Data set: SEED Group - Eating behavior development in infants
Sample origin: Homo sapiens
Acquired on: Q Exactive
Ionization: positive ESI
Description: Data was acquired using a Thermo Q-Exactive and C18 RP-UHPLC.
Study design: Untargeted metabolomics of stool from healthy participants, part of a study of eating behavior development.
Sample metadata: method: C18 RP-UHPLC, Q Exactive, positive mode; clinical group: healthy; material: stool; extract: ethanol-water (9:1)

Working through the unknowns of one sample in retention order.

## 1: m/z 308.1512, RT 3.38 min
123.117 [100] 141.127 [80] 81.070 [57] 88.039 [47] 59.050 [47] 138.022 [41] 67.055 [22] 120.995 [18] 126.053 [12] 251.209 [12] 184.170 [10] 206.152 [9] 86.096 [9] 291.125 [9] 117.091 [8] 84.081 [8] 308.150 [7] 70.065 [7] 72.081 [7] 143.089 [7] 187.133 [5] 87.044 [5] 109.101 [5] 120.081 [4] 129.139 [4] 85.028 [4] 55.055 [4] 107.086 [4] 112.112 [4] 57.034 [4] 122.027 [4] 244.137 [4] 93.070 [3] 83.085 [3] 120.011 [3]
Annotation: Ion formula probably C13H26NO5S+. A better scan would help confirm this.
Assigned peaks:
- 308.150 C13H26NO5S+ precursor
- 291.125 C13H23O5S+ (loss of NH3)
- 187.133 C10H19O3+
- 184.170 C11H22NO+
- 143.089 C8H15S+
- 141.127 C9H17O+
- 138.022 C3H8NO3S+
- 123.117 C9H15+
- 120.995 C3H5O3S+
- 120.081 C8H10N+
- 117.091 C6H13O2+
- 109.101 C8H13+
- 88.039 C3H6NO2+
- 87.044 C4H7O2+
- 86.096 C5H12N+
- 85.028 C4H5O2+
- 84.081 C5H10N+
- 81.070 C6H9+
- 72.081 C4H10N+
- 70.065 C4H8N+
- 67.055 C5H7+
- 59.050 C3H7O+

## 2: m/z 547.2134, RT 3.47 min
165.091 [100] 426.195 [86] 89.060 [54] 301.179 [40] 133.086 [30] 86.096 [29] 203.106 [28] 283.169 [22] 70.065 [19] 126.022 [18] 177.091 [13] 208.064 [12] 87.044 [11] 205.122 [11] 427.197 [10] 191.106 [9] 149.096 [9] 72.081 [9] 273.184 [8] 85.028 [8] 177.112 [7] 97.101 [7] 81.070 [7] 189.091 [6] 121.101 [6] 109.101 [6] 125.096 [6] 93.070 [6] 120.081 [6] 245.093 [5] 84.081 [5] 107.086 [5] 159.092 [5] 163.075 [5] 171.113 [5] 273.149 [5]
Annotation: By mass alone: 149.096 C10H13O+, 133.086 C6H13O3+, 125.096 C8H13O+, 120.081 C8H10N+, 109.101 C8H13+, 97.101 C7H13+, 93.070 C7H9+, 89.060 C4H9O2+, 87.044 C4H7O2+, 86.096 C5H12N+, 85.028 C4H5O2+, 81.070 C6H9+, 72.081 C4H10N+, 70.065 C4H8N+. Formula candidates: C24H39N2O8S2+, score 0.11. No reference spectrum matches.

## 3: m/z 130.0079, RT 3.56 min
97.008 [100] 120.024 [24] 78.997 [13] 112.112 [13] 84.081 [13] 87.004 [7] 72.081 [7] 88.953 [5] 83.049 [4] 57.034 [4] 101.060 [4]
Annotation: Probably not a sample metabolite as such: aluminium adduct ion, AlC3H5NO3+.

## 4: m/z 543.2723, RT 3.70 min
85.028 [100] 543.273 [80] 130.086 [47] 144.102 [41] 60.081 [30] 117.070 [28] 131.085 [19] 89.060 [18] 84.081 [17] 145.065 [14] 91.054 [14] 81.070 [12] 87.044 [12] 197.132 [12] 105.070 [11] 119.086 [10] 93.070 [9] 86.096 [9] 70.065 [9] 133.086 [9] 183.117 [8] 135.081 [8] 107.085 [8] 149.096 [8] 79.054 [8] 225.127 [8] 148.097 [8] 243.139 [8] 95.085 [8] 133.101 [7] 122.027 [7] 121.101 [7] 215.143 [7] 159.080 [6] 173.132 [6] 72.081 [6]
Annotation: By mass alone: 173.132 C13H17+, 149.096 C10H13O+, 148.097 C6H14NO3+, 144.102 C7H14NO2+, 135.081 C9H11O+, 133.101 C10H13+, 133.086 C6H13O3+, 131.085 C10H11+, 130.086 C6H12NO2+, 119.086 C9H11+, 117.070 C9H9+, 107.085 C8H11+, 105.070 C8H9+, 95.085 C7H11+, 93.070 C7H9+, 91.054 C7H7+, 89.060 C4H9O2+, 87.044 C4H7O2+, 86.096 C5H12N+, 85.028 C4H5O2+, 84.081 C5H10N+, 81.070 C6H9+, 79.054 C6H7+, 72.081 C4H10N+, 70.065 C4H8N+, 60.081 C3H10N+. Formula candidates: C26H43N2O8S+, score 0.48. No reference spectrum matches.

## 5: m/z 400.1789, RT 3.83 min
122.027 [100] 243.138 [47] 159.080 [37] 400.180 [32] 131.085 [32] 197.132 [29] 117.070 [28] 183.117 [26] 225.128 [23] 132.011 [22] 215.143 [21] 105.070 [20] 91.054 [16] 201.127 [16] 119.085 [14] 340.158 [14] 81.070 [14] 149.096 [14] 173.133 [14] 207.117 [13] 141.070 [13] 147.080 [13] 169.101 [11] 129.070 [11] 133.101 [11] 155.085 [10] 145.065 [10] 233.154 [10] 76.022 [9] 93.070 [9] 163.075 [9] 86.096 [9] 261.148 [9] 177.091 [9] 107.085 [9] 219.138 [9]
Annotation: Ion formula probably C19H30NO6S+.
Assigned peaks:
- 400.180 C19H30NO6S+ precursor
- 340.158 C17H26NO4S+ (loss of C2H4O2)
- 261.148 C16H21O3+
- 243.138 C16H19O2+
- 233.154 C15H21O2+
- 225.128 C16H17O+
- 219.138 C14H19O2+
- 215.143 C15H19O+
- 207.117 C16H15+
- 201.127 C14H17O+
- 197.132 C15H17+
- 183.117 C14H15+
- 177.091 C11H13O2+
- 173.133 C13H17+
- 169.101 C13H13+
- 163.075 C10H11O2+
- 159.080 C11H11O+
- 155.085 C12H11+
- 149.096 C10H13O+
- 147.080 C10H11O+
- 145.065 C10H9O+
- 141.070 C11H9+
- 133.101 C10H13+
- 132.011 C4H6NO2S+
- 131.085 C10H11+
- 129.070 C10H9+
- 122.027 C3H8NO2S+
- 119.085 C9H11+
- 117.070 C9H9+
- 107.085 C8H11+
- 105.070 C8H9+
- 93.070 C7H9+
- 91.054 C7H7+
- 86.096 C5H12N+
- 81.070 C6H9+
- 76.022 C2H6NS+

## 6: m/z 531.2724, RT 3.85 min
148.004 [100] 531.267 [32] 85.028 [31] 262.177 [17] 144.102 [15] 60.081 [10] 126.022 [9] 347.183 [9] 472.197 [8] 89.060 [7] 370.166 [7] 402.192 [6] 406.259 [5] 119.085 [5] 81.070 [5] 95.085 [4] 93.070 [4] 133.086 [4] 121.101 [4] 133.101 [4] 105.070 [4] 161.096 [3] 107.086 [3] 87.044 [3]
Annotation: Ion C23H44N2NaO8S+, likely [M+Na]+ of C23H44N2O8S; structure open. This ion alone may not settle the call.
Assigned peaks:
- 531.267 C23H44N2NaO8S+ precursor
- 472.197 C20H35NNaO8S+ (loss of C3H9N)
- 402.192 C17H33NNaO6S+
- 370.166 C16H29NNaO5S+
- 262.177 C14H25NNaO2+
- 144.102 C7H14NO2+
- 133.086 C6H13O3+
- 126.022 C2H8NO3S+
- 119.085 C9H11+
- 95.085 C7H11+
- 93.070 C7H9+
- 89.060 C4H9O2+
- 85.028 C4H5O2+
- 81.070 C6H9+
- 60.081 C3H10N+

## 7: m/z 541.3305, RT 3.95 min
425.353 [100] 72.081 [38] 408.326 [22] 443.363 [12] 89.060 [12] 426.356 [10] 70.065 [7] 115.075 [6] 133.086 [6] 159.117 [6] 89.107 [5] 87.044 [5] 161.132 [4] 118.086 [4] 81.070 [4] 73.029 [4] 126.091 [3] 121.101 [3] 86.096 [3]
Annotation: By mass alone: 159.117 C12H15+, 133.086 C6H13O3+, 115.075 C6H11O2+, 89.107 C4H13N2+, 89.060 C4H9O2+, 72.081 C4H10N+, 70.065 C4H8N+. No formula scored well. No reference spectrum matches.

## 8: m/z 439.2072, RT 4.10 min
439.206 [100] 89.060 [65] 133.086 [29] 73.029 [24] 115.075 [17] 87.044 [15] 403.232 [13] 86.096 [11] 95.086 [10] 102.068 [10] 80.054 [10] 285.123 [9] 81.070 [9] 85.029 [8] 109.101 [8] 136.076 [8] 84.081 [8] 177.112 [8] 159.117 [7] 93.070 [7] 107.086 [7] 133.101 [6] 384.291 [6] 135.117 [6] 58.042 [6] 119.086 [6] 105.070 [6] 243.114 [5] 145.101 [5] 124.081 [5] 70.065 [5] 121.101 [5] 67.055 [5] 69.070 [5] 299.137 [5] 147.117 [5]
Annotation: Formula candidates: C21H31N2O8+, score 0.58. Under C21H31N2O8+: peaks explained: 243.114 C14H15N2O2+, 177.112 C8H17O4+, 159.117 C12H15+, 147.117 C11H15+, 145.101 C11H13+, 136.076 C8H10NO+, 135.117 C10H15+, 133.101 C10H13+, 133.086 C6H13O3+, 119.086 C9H11+, 115.075 C6H11O2+, 109.101 C8H13+, 107.086 C8H11+, 105.070 C8H9+, 95.086 C7H11+, 93.070 C7H9+, 89.060 C4H9O2+, 87.044 C4H7O2+, 86.096 C5H12N+, 85.029 C4H5O2+, 84.081 C5H10N+, 81.070 C6H9+, 73.029 C3H5O2+, 70.065 C4H8N+, 69.070 C5H9+, 67.055 C5H7+. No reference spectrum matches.

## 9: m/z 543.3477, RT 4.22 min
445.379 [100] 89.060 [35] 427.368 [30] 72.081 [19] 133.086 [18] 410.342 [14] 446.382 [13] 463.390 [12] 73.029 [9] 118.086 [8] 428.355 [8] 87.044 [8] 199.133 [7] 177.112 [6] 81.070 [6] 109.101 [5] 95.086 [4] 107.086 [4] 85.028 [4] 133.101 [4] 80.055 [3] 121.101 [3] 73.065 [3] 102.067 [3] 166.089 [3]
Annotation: By mass alone: 133.086 C6H13O3+, 118.086 C5H12NO2+, 109.101 C8H13+, 89.060 C4H9O2+, 87.044 C4H7O2+, 81.070 C6H9+, 73.029 C3H5O2+, 72.081 C4H10N+. No formula scored well. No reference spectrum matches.

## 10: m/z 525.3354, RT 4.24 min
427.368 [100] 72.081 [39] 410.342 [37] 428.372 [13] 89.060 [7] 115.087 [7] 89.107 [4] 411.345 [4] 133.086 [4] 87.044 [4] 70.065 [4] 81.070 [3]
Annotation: Ion C28H49N2O5S+, likely [M+H]+ of C28H48N2O5S; structure open.
Assigned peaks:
- 427.368 C28H47N2O+ (loss of H2O4S)
- 115.087 C5H11N2O+
- 89.107 C4H13N2+
- 72.081 C4H10N+

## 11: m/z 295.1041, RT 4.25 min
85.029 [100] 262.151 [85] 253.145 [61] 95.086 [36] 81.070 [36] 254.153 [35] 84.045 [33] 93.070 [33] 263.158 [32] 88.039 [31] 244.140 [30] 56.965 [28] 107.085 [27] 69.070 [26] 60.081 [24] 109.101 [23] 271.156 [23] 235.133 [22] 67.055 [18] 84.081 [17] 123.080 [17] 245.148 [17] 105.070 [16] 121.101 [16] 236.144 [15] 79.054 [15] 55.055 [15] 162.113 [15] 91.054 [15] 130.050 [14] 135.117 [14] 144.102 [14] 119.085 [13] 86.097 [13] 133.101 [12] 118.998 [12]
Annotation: By mass alone: 162.113 C7H16NO3+, 144.102 C7H14NO2+, 133.101 C10H13+, 130.050 C5H8NO3+, 123.080 C8H11O+, 119.085 C9H11+, 109.101 C8H13+, 107.085 C8H11+, 105.070 C8H9+, 95.086 C7H11+, 93.070 C7H9+, 91.054 C7H7+, 88.039 C3H6NO2+, 86.097 C5H12N+, 85.029 C4H5O2+, 84.081 C5H10N+, 84.045 C4H6NO+, 81.070 C6H9+, 79.054 C6H7+, 69.070 C5H9+, 67.055 C5H7+, 60.081 C3H10N+, 55.055 C4H7+. No formula scored well. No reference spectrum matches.

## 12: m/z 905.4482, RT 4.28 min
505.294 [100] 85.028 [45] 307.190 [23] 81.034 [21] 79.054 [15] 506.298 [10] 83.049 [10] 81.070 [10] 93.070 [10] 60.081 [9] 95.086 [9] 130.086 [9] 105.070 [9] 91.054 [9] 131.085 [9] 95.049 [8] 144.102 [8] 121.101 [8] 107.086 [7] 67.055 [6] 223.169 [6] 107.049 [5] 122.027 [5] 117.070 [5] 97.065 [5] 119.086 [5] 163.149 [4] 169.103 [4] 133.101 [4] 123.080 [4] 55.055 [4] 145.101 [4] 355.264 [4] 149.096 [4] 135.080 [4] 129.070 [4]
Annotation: By mass alone: 144.102 C7H14NO2+, 131.085 C10H11+, 130.086 C6H12NO2+, 117.070 C9H9+, 107.086 C8H11+, 107.049 C7H7O+, 105.070 C8H9+, 95.086 C7H11+, 95.049 C6H7O+, 93.070 C7H9+, 91.054 C7H7+, 85.028 C4H5O2+, 83.049 C5H7O+, 81.070 C6H9+, 81.034 C5H5O+, 79.054 C6H7+, 67.055 C5H7+, 60.081 C3H10N+. No formula scored well. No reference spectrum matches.

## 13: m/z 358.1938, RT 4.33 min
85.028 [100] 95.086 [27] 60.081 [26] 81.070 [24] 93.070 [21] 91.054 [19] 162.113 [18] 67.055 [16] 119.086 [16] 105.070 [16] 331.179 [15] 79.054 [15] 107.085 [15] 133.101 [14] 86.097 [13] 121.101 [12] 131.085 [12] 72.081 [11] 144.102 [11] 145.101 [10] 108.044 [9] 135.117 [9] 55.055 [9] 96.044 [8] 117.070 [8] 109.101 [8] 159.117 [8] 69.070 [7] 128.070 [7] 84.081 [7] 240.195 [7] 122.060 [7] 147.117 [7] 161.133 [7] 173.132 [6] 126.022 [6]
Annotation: By mass alone: 173.132 C13H17+, 162.113 C7H16NO3+, 161.133 C12H17+, 159.117 C12H15+, 147.117 C11H15+, 145.101 C11H13+, 144.102 C7H14NO2+, 135.117 C10H15+, 133.101 C10H13+, 131.085 C10H11+, 128.070 C6H10NO2+, 122.060 C7H8NO+, 119.086 C9H11+, 117.070 C9H9+, 109.101 C8H13+, 108.044 C6H6NO+, 107.085 C8H11+, 105.070 C8H9+, 96.044 C5H6NO+, 95.086 C7H11+, 93.070 C7H9+, 91.054 C7H7+, 86.097 C5H12N+, 85.028 C4H5O2+, 84.081 C5H10N+, 81.070 C6H9+, 79.054 C6H7+, 72.081 C4H10N+, 69.070 C5H9+, 67.055 C5H7+, 60.081 C3H10N+, 55.055 C4H7+. No formula scored well. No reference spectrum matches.

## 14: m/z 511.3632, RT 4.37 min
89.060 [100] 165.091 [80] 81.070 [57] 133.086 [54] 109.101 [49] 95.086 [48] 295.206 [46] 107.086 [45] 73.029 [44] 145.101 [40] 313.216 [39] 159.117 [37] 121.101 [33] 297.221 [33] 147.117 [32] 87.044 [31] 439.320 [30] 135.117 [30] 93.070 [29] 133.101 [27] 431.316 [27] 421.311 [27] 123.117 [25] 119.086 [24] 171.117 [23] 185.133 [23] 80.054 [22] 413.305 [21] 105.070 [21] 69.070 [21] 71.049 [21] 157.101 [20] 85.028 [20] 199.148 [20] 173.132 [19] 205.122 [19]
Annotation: Ion formula probably C29H51O7+. This ion alone may not settle the call.
Assigned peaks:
- 439.320 C29H43O3+ (loss of H8O4)
- 431.316 C27H43O4+ (loss of C2H8O3)
- 421.311 C29H41O2+ (loss of H10O5)
- 413.305 C27H41O3+ (loss of C2H10O4)
- 205.122 C13H17O2+
- 199.148 C15H19+
- 185.133 C14H17+
- 173.132 C13H17+
- 171.117 C13H15+
- 165.091 C10H13O2+
- 159.117 C12H15+
- 157.101 C12H13+
- 147.117 C11H15+
- 145.101 C11H13+
- 135.117 C10H15+
- 133.101 C10H13+
- 123.117 C9H15+
- 119.086 C9H11+
- 109.101 C8H13+
- 107.086 C8H11+
- 105.070 C8H9+
- 95.086 C7H11+
- 93.070 C7H9+
- 87.044 C4H7O2+
- 85.028 C4H5O2+
- 81.070 C6H9+
- 73.029 C3H5O2+
- 71.049 C4H7O+
- 69.070 C5H9+

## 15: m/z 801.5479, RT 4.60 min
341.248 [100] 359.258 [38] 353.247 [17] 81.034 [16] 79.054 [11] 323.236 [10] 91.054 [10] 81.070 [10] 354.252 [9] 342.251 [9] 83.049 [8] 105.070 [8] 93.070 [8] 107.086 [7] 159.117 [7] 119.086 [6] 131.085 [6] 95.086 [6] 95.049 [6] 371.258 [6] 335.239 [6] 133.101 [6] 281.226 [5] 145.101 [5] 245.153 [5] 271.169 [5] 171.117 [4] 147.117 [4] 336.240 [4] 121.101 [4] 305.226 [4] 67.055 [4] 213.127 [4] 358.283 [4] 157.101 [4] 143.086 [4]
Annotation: By mass alone: 159.117 C12H15+, 145.101 C11H13+, 133.101 C10H13+, 131.085 C10H11+, 119.086 C9H11+, 107.086 C8H11+, 105.070 C8H9+, 95.086 C7H11+, 95.049 C6H7O+, 93.070 C7H9+, 91.054 C7H7+, 83.049 C5H7O+, 81.070 C6H9+, 81.034 C5H5O+, 79.054 C6H7+. No formula scored well. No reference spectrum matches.

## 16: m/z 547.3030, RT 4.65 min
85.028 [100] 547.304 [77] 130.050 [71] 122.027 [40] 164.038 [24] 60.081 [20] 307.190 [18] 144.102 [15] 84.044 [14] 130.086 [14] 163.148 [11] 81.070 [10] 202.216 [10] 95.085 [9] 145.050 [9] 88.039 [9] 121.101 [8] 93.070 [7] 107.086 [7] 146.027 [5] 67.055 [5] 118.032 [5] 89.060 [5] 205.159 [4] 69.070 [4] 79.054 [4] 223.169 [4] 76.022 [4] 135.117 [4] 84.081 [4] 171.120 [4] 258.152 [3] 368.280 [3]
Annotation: By mass alone: 163.148 C12H19+, 145.050 C6H9O4+, 144.102 C7H14NO2+, 130.086 C6H12NO2+, 130.050 C5H8NO3+, 107.086 C8H11+, 95.085 C7H11+, 93.070 C7H9+, 88.039 C3H6NO2+, 85.028 C4H5O2+, 84.044 C4H6NO+, 81.070 C6H9+, 67.055 C5H7+, 60.081 C3H10N+. Formula candidates: C26H47N2O8S+, score 0.10. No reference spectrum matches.
